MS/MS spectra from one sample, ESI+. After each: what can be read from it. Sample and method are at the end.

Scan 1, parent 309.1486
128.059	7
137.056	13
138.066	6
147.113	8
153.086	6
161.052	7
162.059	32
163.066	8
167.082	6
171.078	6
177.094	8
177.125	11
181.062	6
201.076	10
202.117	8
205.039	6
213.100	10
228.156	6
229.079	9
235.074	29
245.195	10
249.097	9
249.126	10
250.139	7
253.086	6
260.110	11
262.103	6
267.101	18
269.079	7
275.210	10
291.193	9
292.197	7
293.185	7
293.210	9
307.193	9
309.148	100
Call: Ion formula C20H21O3+; adduct and structure open. A better scan would help confirm this. Retention 3.8 min.

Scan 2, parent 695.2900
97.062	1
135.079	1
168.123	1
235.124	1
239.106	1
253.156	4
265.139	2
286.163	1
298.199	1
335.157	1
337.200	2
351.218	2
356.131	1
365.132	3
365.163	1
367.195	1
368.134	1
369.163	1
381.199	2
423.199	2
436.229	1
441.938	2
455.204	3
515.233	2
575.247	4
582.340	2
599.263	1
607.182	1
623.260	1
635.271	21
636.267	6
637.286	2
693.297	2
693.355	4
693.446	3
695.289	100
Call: Ion formula probably C32H48NaO15+. (p = 0.57). Retention 3.8 min.
Assigned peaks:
  97.062: C4H10NaO+
  239.106: C16H15O2+
  265.139: C13H22NaO4+
  335.157: C20H24NaO3+
  351.218: C20H31O5+
  367.195: C16H31O9+
  381.199: C22H30NaO4+
  623.260: C29H44NaO13+ (C3H4O2 lost)
  695.289: C32H48NaO15+ precursor

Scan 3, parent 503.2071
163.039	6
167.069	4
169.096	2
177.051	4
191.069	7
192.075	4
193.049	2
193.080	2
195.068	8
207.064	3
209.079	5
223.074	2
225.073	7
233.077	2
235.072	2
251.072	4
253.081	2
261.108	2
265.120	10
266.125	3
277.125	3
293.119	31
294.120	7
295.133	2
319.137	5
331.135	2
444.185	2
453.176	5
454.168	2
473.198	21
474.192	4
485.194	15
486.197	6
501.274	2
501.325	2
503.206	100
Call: Mass differences fit H2O to 485.194, CH2O to 473.198. Retention 3.8 min.

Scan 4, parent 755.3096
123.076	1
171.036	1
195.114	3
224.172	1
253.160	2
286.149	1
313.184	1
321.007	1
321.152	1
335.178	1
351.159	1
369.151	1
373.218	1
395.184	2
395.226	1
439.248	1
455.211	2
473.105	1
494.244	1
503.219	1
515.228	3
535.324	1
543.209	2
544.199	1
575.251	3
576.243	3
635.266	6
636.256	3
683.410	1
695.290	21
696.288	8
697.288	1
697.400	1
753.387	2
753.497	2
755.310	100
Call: Ion formula probably C34H52NaO17+. (p = 0.57). Retention 3.8 min.
Assigned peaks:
  123.076: C6H12NaO+
  313.184: C13H29O8+
  395.226: C18H35O9+
  473.105: C14H26NaO16+
  503.219: C25H36NaO9+
  543.209: C25H35O13+
  755.310: C34H52NaO17+ precursor

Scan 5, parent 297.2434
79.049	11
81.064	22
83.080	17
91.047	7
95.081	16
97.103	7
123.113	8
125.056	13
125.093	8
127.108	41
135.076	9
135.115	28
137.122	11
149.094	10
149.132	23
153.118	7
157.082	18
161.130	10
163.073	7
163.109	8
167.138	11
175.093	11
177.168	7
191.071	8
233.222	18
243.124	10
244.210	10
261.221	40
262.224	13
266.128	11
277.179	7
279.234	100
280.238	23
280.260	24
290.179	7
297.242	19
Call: Ion formula probably C18H33O3+. Retention 3.8 min.

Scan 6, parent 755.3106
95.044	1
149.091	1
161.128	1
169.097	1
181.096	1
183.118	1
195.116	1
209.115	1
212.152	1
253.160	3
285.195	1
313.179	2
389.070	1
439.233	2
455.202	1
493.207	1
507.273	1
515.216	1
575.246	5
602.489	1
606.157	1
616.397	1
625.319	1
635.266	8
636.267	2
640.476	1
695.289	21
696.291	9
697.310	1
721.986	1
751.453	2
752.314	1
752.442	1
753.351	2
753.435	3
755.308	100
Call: Ion formula probably C34H52NaO17+. A better scan would help confirm this. (p = 0.74). Retention 3.9 min.
Assigned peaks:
  253.160: C18H21O+
  439.233: C23H35O8+
  455.202: C24H32NaO7+
  575.246: C28H40NaO11+ (C6H12O6 lost)
  697.310: C34H49O15+ (H3NaO2 lost)
  755.308: C34H52NaO17+ precursor

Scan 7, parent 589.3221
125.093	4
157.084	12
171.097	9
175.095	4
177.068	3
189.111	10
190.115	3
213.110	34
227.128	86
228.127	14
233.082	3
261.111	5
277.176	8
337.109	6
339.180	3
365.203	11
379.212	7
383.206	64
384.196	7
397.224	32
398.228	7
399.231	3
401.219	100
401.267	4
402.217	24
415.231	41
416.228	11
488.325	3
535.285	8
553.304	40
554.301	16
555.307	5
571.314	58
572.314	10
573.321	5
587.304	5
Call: Ion formula probably C29H49O12+. Retention 3.9 min.
Assigned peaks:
  157.084: C8H13O3+
  189.111: C9H17O4+
  213.110: C11H17O4+
  227.128: C12H19O4+
  261.111: C15H17O4+
  277.176: C17H25O3+
  337.109: C13H21O10+
  379.212: C21H31O6+
  383.206: C20H31O7+
  397.224: C21H33O7+ (C8H16O5 lost)
  401.219: C20H33O8+ (C9H16O4 lost)
  415.231: C21H35O8+ (C8H14O4 lost)
  535.285: C29H43O9+ (3 H2O lost)
  553.304: C29H45O10+ (2 H2O lost)
  571.314: C29H47O11+ (H2O lost)

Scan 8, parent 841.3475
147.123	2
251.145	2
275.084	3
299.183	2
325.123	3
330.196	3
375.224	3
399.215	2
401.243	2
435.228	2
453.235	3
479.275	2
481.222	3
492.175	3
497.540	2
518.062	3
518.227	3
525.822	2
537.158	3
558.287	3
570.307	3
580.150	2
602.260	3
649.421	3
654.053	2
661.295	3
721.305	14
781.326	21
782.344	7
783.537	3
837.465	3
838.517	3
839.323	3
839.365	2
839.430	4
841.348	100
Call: Mass differences fit C2H4O2 to 781.326. Low-mass fragments fit 147.123 C5H15N4O+. Retention 3.9 min.

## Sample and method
Organism or sample type: Homo sapiens
Acquired on: maXis
Material: skin
Clinical group: healthy
Study: DrugMetabolism
